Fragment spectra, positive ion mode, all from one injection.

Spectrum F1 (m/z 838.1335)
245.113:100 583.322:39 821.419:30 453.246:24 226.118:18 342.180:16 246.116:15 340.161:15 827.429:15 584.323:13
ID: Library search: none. No confident formula. Retention time: 339 s.

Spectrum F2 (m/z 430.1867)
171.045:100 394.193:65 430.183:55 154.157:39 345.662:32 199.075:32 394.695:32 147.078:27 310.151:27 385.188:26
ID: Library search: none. No confident formula. Retention time: 341 s.

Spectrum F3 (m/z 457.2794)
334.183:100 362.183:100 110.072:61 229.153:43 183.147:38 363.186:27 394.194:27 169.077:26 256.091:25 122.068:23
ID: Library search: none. No confident formula. Retention time: 343 s.

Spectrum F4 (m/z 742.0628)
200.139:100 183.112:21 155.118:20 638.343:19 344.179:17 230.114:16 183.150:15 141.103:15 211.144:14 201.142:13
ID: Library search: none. No confident formula. Retention time: 344 s.

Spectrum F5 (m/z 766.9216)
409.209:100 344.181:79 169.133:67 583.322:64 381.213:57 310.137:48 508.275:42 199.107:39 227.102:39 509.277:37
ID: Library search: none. No confident formula. Retention time: 345 s.

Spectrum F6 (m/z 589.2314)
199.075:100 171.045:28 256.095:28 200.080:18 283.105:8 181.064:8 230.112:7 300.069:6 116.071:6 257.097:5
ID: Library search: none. Tentative formulas, best first: C28H37N4O8S+, score 0.44. By mass alone: 116.071 C5H10NO2+. Retention time: 350 s.

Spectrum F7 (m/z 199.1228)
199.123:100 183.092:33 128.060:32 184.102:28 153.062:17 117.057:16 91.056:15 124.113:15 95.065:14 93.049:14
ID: Ion formula C13H15N2+; adduct and structure open. A better scan would help confirm this. Much of the strong signal is not assigned to this ion. Retention time: 353 s.

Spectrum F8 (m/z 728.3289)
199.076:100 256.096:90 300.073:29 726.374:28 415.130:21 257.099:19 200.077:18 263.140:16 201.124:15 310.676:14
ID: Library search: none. Tentative formulas, best first: C38H50NO13+, score 0.17. Retention time: 396 s.

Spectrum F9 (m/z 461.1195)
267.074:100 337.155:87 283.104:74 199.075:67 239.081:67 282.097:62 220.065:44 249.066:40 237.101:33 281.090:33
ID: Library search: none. Tentative formulas, best first: C22H25N2O5S2+, score 0.11. Retention time: 431 s.

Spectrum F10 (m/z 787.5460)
195.004:100[C3H9NaO6P+] 787.542:16[C41H81NaO10P+ (precursor)] 594.556:12 563.322:8 593.550:7 87.049:7 200.858:6 146.078:6 166.169:6 111.119:6[C8H15+]
ID: C41H81NaO10P+; most likely C41H81O10P as [M+Na]+. No structure assigned. Likely class: Glycerophospholipids. Retention time: 502 s.

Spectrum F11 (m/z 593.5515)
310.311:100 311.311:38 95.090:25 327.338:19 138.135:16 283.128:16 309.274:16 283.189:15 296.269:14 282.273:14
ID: Best ion formula, uncertain: C38H73O4+. Much of the strong signal is not assigned to this ion. Retention time: 528 s.

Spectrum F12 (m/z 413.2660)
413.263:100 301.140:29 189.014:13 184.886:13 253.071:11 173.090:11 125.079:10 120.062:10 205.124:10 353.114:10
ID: Best ion formula, uncertain: C24H38NaO4+. Retention time: 540 s.

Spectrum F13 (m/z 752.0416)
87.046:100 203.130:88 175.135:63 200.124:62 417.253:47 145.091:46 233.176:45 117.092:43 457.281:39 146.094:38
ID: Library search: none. No confident formula. By mass alone: 87.046 C4H7O2+. Retention time: 560 s.

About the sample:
Instrument: maxis
Preparation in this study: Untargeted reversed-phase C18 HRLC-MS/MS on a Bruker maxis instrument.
Run type: medium control
Medium: CA-MHB
Study: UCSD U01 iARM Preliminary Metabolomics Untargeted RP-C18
